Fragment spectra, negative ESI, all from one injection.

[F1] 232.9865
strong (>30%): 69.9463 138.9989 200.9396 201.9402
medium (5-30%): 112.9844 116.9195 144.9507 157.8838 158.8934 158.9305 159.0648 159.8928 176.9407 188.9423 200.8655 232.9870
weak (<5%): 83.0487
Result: Reads as inorganic or metal-containing ion. The spectrum may be mixed. RT 36.4 min. Collision energy 21.5.

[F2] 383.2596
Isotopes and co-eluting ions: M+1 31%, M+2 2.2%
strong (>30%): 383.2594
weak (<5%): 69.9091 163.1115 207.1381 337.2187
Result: C25H35O3-; most likely C25H36O3 as [M-H]-. No structure assigned. RT 36.4 min. Collision energy 21.5.

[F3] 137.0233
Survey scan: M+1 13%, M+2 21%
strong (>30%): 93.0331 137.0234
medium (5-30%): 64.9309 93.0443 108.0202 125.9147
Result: Reads as inorganic or metal-containing ion. A better scan would help confirm this. RT 36.4 min. Collision energy 21.5.

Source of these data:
Source: Solanum lycopersicum
MS platform: Thermo Q Exactive Plus Orbitrap
Preparation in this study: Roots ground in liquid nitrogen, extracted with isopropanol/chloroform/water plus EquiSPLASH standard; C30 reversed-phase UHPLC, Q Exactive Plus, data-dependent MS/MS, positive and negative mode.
Run details: strain: Moneymaker; extract: isopropanol/chloroform/methanol lipid extraction; treatment: hypoxia (48 h waterlogging); material: roots; method: C30 reversed phase, negative mode
Study: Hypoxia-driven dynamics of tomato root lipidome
